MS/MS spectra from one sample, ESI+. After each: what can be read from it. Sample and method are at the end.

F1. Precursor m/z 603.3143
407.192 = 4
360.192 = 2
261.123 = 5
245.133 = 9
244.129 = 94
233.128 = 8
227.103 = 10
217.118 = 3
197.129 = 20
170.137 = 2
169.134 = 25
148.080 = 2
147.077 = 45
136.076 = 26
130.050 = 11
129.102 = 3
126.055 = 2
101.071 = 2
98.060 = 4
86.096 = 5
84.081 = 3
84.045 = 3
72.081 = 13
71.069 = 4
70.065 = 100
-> [M+H]+ of C29H42N6O8; probably CC(C)C(N)C(=O)N1CCCC1C(=O)NC(Cc1ccc(O)cc1)C(=O)N1CCCC1C(=O)NC(CCC(N)=O)C(=O)O or a near isomer. Observed at 131 s.
Fragment ions: m/z 70.065 C4H8N+; m/z 72.081 C4H10N+; m/z 86.096 C5H12N+; m/z 98.060 C5H8NO+; m/z 130.050 C5H8NO3+; m/z 136.076 C8H10NO+; m/z 147.077 C5H11N2O3+; m/z 169.134 C9H17N2O+; m/z 197.129 C10H17N2O2+; m/z 227.103 C10H15N2O4+; m/z 233.128 C13H17N2O2+; m/z 244.129 C10H18N3O4+; m/z 261.123 C14H17N2O3+; m/z 407.192 C19H27N4O6+ loss of C10H16N2O2
Structure candidates for C29H42N6O8 [M+H]+, most likely first: CC(C)C(N)C(=O)N1CCCC1C(=O)NC(Cc1ccc(O)cc1)C(=O)N1CCCC1C(=O)NC(CCC(N)=O)C(=O)O (78%); none of these (22%)

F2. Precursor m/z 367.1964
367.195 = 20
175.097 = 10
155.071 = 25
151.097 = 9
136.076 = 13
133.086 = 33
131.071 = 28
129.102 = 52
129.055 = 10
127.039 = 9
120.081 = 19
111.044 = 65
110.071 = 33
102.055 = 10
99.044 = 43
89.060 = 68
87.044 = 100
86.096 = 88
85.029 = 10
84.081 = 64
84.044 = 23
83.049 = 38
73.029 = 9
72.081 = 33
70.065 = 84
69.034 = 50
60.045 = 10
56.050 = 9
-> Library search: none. Formula: undetermined. Low-mass fragments fit 155.071 C8H11O3+, 151.097 C6H15O4+, 136.076 C8H10NO+, 133.086 C6H13O3+, 131.071 C6H11O3+, 129.102 C6H13N2O+, 129.055 C6H9O3+, 127.039 C6H7O3+, 120.081 C8H10N+, 111.044 C6H7O2+, 110.071 C5H8N3+, 102.055 C4H8NO2+, 99.044 C5H7O2+, 89.060 C4H9O2+, 87.044 C4H7O2+, 86.096 C5H12N+, 85.029 C4H5O2+, 84.081 C5H10N+, 84.044 C4H6NO+, 83.049 C5H7O+, 73.029 C3H5O2+, 72.081 C4H10N+, 70.065 C4H8N+, 69.034 C4H5O+, 60.045 C2H6NO+, 56.050 C3H6N+. Observed at 132 s.

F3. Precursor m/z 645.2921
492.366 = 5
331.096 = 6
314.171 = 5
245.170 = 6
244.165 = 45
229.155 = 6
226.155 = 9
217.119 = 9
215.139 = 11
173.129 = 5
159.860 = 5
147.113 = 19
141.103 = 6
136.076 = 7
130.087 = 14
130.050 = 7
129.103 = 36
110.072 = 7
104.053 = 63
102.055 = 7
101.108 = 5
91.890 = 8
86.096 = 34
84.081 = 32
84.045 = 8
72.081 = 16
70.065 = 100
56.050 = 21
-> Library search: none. Formula: undetermined. Low-mass fragments fit 173.129 C8H17N2O2+, 147.113 C6H15N2O2+, 141.103 C7H13N2O+, 130.087 C6H12NO2+, 130.050 C5H8NO3+, 129.103 C6H13N2O+, 110.072 C5H8N3+, 102.055 C4H8NO2+, 101.108 C5H13N2+, 86.096 C5H12N+, 84.081 C5H10N+, 84.045 C4H6NO+, 72.081 C4H10N+, 70.065 C4H8N+, 56.050 C3H6N+. Observed at 134 s.

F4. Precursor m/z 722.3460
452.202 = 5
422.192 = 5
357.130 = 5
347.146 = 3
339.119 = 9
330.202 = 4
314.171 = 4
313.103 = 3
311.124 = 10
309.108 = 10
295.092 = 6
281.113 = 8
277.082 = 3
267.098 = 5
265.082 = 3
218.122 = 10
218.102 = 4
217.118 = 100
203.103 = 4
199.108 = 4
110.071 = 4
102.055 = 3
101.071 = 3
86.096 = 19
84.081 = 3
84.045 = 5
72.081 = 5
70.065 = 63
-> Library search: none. Formula: undetermined. Low-mass fragments fit 86.096 C5H12N+, 70.065 C4H8N+. Observed at 134 s.

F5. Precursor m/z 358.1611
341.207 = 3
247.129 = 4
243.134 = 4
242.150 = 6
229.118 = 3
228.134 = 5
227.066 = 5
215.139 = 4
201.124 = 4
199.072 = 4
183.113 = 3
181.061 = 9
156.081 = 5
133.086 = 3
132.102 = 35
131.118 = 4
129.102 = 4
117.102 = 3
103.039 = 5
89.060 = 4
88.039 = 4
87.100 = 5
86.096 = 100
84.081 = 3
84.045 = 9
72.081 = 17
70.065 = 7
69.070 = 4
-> C15H24N3O7+; most likely C15H23N3O7 as [M+H]+. No structure assigned. Observed at 135 s.
Fragment ions: m/z 70.065 C4H8N+; m/z 72.081 C4H10N+; m/z 84.045 C4H6NO+; m/z 86.096 C5H12N+; m/z 88.039 C3H6NO2+; m/z 103.039 C4H7O3+; m/z 131.118 C6H15N2O+; m/z 132.102 C6H14NO2+; m/z 156.081 C11H10N+; m/z 181.061 C8H9N2O3+ loss of C7H15NO4; m/z 199.072 C8H11N2O4+ loss of C7H13NO3; m/z 201.124 C9H17N2O3+ loss of C6H7NO4; m/z 215.139 C10H19N2O3+ loss of C5H5NO4; m/z 227.066 C9H11N2O5+ loss of C6H13NO2; m/z 228.134 C10H18N3O3+ loss of C5H6O4; m/z 242.150 C11H20N3O3+ loss of C4H4O4; m/z 243.134 C11H19N2O4+ loss of C4H5NO3; m/z 247.129 C10H19N2O5+ loss of C5H5NO2
Structure candidates for C15H23N3O7 [M+H]+, most likely first: CCC(C)C(NC(=O)C(CC(=O)O)NC(=O)C1CCC(=O)N1)C(=O)O (in silico) (14%); none of these (86%)

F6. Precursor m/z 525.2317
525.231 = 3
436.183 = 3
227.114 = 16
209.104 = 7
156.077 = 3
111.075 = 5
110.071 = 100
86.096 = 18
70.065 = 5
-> Tentative composition C22H33N6O9+. Observed at 136 s.
Fragment ions: m/z 70.065 C4H8N+; m/z 86.096 C5H12N+; m/z 110.071 C5H8N3+; m/z 209.104 C9H13N4O2+; m/z 227.114 C9H15N4O3+; m/z 525.231 C22H33N6O9+ (precursor)

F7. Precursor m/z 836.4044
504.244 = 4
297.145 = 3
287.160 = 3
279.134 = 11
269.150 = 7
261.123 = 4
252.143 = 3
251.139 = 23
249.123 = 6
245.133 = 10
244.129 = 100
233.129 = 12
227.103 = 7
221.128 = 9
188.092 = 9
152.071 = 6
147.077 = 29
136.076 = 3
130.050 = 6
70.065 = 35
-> Tentative composition C38H58N7O14+. Observed at 137 s.
Fragment ions: m/z 70.065 C4H8N+; m/z 130.050 C5H8NO3+; m/z 147.077 C5H11N2O3+; m/z 152.071 C8H10NO2+; m/z 188.092 C8H14NO4+; m/z 221.128 C12H17N2O2+; m/z 227.103 C10H15N2O4+; m/z 233.129 C13H17N2O2+; m/z 244.129 C10H18N3O4+; m/z 249.123 C13H17N2O3+; m/z 251.139 C13H19N2O3+; m/z 261.123 C14H17N2O3+; m/z 269.150 C13H21N2O4+; m/z 279.134 C14H19N2O4+

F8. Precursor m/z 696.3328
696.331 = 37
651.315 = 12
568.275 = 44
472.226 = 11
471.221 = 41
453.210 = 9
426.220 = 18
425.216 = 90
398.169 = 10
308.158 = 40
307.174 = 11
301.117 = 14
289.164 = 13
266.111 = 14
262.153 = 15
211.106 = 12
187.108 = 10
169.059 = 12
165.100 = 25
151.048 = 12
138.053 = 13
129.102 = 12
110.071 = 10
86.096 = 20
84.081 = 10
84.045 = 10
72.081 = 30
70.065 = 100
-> [M+Na]+ of C32H47N7O9; a weak lead is CC(N)C(=O)NC(C(=O)N1CCCC1C(=O)NC(Cc1ccc(O)cc1)C(=O)N1CCCC1C(=O)NC(CCC(N)=O)C(=O)O)C(C)C or something close to it. Observed at 138 s.
Fragment ions: m/z 70.065 C4H8N+; m/z 72.081 C4H10N+; m/z 84.045 C4H6NO+; m/z 84.081 C5H10N+; m/z 86.096 C5H12N+; m/z 110.071 C5H8N3+; m/z 129.102 C6H13N2O+; m/z 151.048 C5H8N2NaO2+; m/z 165.100 C7H14N2NaO+; m/z 169.059 C5H10N2NaO3+; m/z 187.108 C8H15N2O3+; m/z 211.106 C8H16N2NaO3+; m/z 262.153 C12H21N3NaO2+; m/z 266.111 C10H17N3NaO4+; m/z 289.164 C13H22N4NaO2+; m/z 307.174 C13H24N4NaO3+; m/z 308.158 C13H23N3NaO4+; m/z 696.331 C32H47N7NaO9+ (precursor)
Structure candidates for C32H47N7O9 [M+Na]+, most likely first: CC(N)C(=O)NC(C(=O)N1CCCC1C(=O)NC(Cc1ccc(O)cc1)C(=O)N1CCCC1C(=O)NC(CCC(N)=O)C(=O)O)C(C)C (61%); none of these (39%)

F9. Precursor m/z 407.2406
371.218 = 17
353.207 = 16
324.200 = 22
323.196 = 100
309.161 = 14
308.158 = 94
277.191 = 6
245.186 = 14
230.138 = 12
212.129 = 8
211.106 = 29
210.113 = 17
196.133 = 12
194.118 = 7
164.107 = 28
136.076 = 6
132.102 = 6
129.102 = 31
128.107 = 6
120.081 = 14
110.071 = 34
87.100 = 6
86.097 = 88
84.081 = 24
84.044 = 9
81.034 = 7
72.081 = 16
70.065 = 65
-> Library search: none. Formula: undetermined. Low-mass fragments fit 164.107 C10H14NO+, 136.076 C8H10NO+, 132.102 C6H14NO2+, 129.102 C6H13N2O+, 128.107 C7H14NO+, 120.081 C8H10N+, 110.071 C5H8N3+, 86.097 C5H12N+, 84.081 C5H10N+, 84.044 C4H6NO+, 81.034 C5H5O+, 72.081 C4H10N+, 70.065 C4H8N+. Observed at 138 s.

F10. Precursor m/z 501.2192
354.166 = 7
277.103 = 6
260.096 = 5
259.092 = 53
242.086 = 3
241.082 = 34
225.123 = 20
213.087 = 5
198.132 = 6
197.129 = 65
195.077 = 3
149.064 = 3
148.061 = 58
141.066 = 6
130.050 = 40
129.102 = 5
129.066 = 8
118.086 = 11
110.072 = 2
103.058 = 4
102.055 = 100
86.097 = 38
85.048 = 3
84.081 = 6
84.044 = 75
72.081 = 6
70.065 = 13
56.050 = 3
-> C21H33N4O10+; most likely C21H32N4O10 as [M+H]+. No structure assigned. Observed at 139 s.
Fragment ions: m/z 70.065 C4H8N+; m/z 72.081 C4H10N+; m/z 84.044 C4H6NO+; m/z 84.081 C5H10N+; m/z 86.097 C5H12N+; m/z 102.055 C4H8NO2+; m/z 118.086 C5H12NO2+; m/z 129.066 C5H9N2O2+; m/z 129.102 C6H13N2O+; m/z 130.050 C5H8NO3+; m/z 141.066 C6H9N2O2+; m/z 148.061 C5H10NO4+; m/z 197.129 C10H17N2O2+; m/z 213.087 C9H13N2O4+; m/z 225.123 C11H17N2O3+; m/z 241.082 C10H13N2O5+; m/z 259.092 C10H15N2O6+; m/z 277.103 C10H17N2O7+; m/z 354.166 C16H24N3O6+ loss of C5H9NO4
Structure candidates for C21H32N4O10 [M+H]+, most likely first: CC(C)CC(NC(=O)C1CCC(=O)N1)C(=O)NC(CCC(=O)O)C(=O)NC(CCC(=O)O)C(=O)O (in silico) (13%); CCC(C)C(NC(=O)C1CCC(=O)N1)C(=O)NC(CCC(=O)O)C(=O)NC(CCC(=O)O)C(=O)O (in silico) (5%); none of these (82%)

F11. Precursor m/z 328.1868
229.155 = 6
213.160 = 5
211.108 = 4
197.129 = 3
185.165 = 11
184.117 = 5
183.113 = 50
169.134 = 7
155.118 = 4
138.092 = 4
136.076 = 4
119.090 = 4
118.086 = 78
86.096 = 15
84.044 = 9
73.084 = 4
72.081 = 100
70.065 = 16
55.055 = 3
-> C15H26N3O5+; most likely C15H25N3O5 as [M+H]+. No structure assigned. Observed at 140 s.
Fragment ions: m/z 70.065 C4H8N+; m/z 72.081 C4H10N+; m/z 84.044 C4H6NO+; m/z 86.096 C5H12N+; m/z 118.086 C5H12NO2+; m/z 169.134 C9H17N2O+ loss of C6H9NO4; m/z 183.113 C9H15N2O2+ loss of C6H11NO3; m/z 185.165 C10H21N2O+ loss of C5H5NO4; m/z 211.108 C10H15N2O3+ loss of C5H11NO2; m/z 213.160 C11H21N2O2+ loss of C4H5NO3; m/z 229.155 C11H21N2O3+ loss of C4H5NO2
Structure candidates, most likely first: CC(C)C(NC(=O)C(NC(=O)C1CCC(=O)N1)C(C)C)C(=O)O as [M+H]+ (in silico) (19%); Glu-Val-Val, CC(C)C(NC(=O)C(NC(=O)C(N)CCC(=O)O)C(C)C)C(=O)O as [M+H-H2O]+ (11%); none of these (70%)

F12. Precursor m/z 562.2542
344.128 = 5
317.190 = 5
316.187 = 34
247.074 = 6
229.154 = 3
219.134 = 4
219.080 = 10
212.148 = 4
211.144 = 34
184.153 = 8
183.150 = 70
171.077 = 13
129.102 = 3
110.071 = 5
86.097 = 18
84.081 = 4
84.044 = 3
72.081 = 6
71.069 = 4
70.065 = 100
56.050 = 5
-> C23H40N5O9S+; most likely C23H39N5O9S as [M+H]+. No structure assigned. Observed at 140 s.
Fragment ions: m/z 56.050 C3H6N+; m/z 70.065 C4H8N+; m/z 72.081 C4H10N+; m/z 86.097 C5H12N+; m/z 110.071 C5H8N3+; m/z 171.077 C7H11N2O3+; m/z 183.150 C10H19N2O+; m/z 211.144 C11H19N2O2+; m/z 219.134 C9H19N2O4+; m/z 247.074 C9H15N2O4S+; m/z 316.187 C14H26N3O5+; m/z 344.128 C14H22N3O5S+
Structure candidates for C23H39N5O9S [M+H]+, most likely first: CSCCC(NC(=O)C(N)CC(=O)O)C(=O)N1CCCC1C(=O)NC(CC(C)C)C(=O)NC(CO)C(=O)O (in silico) (11%); none of these (89%)

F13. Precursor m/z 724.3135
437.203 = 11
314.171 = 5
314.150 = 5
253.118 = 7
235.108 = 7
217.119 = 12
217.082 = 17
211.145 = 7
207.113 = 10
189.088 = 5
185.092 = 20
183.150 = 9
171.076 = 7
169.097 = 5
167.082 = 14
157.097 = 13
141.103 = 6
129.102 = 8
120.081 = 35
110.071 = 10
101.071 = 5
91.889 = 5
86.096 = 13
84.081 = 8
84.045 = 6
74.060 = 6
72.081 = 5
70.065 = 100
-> C31H46N7O13+; most likely C31H45N7O13 as [M+H]+. No structure assigned. Observed at 142 s.
Fragment ions: m/z 70.065 C4H8N+; m/z 72.081 C4H10N+; m/z 74.060 C3H8NO+; m/z 84.045 C4H6NO+; m/z 84.081 C5H10N+; m/z 86.096 C5H12N+; m/z 101.071 C4H9N2O+; m/z 110.071 C5H8N3+; m/z 120.081 C8H10N+; m/z 129.102 C6H13N2O+; m/z 141.103 C7H13N2O+; m/z 157.097 C7H13N2O2+; m/z 167.082 C8H11N2O2+; m/z 169.097 C8H13N2O2+; m/z 171.076 C7H11N2O3+; m/z 183.150 C10H19N2O+; m/z 185.092 C8H13N2O3+; m/z 207.113 C11H15N2O2+; m/z 211.145 C11H19N2O2+; m/z 217.082 C8H13N2O5+; m/z 217.119 C9H17N2O4+; m/z 235.108 C12H15N2O3+; m/z 253.118 C12H17N2O4+; m/z 314.150 C17H20N3O3+; m/z 314.171 C14H24N3O5+
Structure candidates for C31H45N7O13 [M+H]+, most likely first: CC(NC(=O)C(CC(=O)O)NC(=O)C(N)C(C)O)C(=O)N1CCCC1C(=O)NC(CO)C(=O)NC(Cc1ccccc1)C(=O)NC(CO)C(=O)O (in silico) (20%); none of these (80%)

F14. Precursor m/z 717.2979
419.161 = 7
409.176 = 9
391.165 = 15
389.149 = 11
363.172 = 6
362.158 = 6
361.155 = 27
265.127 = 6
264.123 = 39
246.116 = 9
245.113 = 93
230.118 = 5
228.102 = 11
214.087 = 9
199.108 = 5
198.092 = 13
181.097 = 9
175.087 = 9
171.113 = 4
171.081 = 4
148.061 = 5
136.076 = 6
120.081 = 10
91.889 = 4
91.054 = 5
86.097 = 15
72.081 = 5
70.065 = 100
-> C34H45N4O13+; most likely C34H44N4O13 as [M+H]+. No structure assigned. Observed at 142 s.
Fragment ions: m/z 70.065 C4H8N+; m/z 72.081 C4H10N+; m/z 86.097 C5H12N+; m/z 91.054 C7H7+; m/z 120.081 C8H10N+; m/z 136.076 C8H10NO+; m/z 148.061 C5H10NO4+; m/z 171.081 C12H11O+; m/z 171.113 C8H15N2O2+; m/z 175.087 C10H11N2O+; m/z 181.097 C9H13N2O2+; m/z 198.092 C13H12NO+; m/z 199.108 C9H15N2O3+; m/z 214.087 C13H12NO2+; m/z 228.102 C14H14NO2+; m/z 230.118 C14H16NO2+; m/z 245.113 C10H17N2O5+; m/z 264.123 C14H18NO4+; m/z 361.155 C22H21N2O3+; m/z 389.149 C23H21N2O4+; m/z 391.165 C23H23N2O4+; m/z 409.176 C23H25N2O5+; m/z 419.161 C24H23N2O5+
Structure candidates for C34H44N4O13 [M+H]+, most likely first: O=C(O)CCC(NC(=O)C1CCCN1C(=O)C(Cc1ccc(O)cc1)NC(=O)C(Cc1ccccc1)NCC(=O)C(O)C(O)C(O)CO)C(=O)O (in silico) (16%); none of these (84%)

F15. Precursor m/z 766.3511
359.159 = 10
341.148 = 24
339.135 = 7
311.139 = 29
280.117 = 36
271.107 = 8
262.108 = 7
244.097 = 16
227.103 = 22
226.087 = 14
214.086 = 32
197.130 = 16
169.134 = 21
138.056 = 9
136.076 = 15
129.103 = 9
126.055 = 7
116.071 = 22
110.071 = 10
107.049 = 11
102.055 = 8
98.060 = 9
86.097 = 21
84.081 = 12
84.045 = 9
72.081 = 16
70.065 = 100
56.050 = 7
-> C35H52N5O14+; most likely C35H51N5O14 as [M+H]+. No structure assigned. Observed at 142 s.
Fragment ions: m/z 56.050 C3H6N+; m/z 70.065 C4H8N+; m/z 72.081 C4H10N+; m/z 84.045 C4H6NO+; m/z 84.081 C5H10N+; m/z 86.097 C5H12N+; m/z 98.060 C5H8NO+; m/z 102.055 C4H8NO2+; m/z 107.049 C7H7O+; m/z 110.071 C5H8N3+; m/z 116.071 C5H10NO2+; m/z 126.055 C6H8NO2+; m/z 129.103 C6H13N2O+; m/z 136.076 C8H10NO+; m/z 138.056 C7H8NO2+; m/z 169.134 C9H17N2O+; m/z 197.130 C10H17N2O2+; m/z 214.086 C13H12NO2+; m/z 226.087 C14H12NO2+; m/z 227.103 C10H15N2O4+; m/z 244.097 C14H14NO3+; m/z 262.108 C14H16NO4+; m/z 271.107 C15H15N2O3+; m/z 280.117 C14H18NO5+; m/z 311.139 C18H19N2O3+; m/z 339.135 C19H19N2O4+
Structure candidates for C35H51N5O14 [M+H]+, most likely first: CC(C)C(NC(=O)C1CCCN1C(=O)C(Cc1ccc(O)cc1)NCC(=O)C(O)C(O)C(O)CO)C(=O)NC(CCC(=O)O)C(=O)N1CCCC1C(=O)O (in silico) (19%); none of these (81%)

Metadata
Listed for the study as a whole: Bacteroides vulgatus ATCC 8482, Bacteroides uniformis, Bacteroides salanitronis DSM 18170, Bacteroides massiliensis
MS platform: Q Exactive
Study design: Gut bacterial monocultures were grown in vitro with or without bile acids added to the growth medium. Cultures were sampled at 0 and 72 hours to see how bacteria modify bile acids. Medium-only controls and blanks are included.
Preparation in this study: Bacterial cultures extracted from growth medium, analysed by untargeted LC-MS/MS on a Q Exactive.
Strain: Lactobacillus johnsonii
Time: 0 h
Treatment: no bile acids (control)
Material: bacterial culture
Data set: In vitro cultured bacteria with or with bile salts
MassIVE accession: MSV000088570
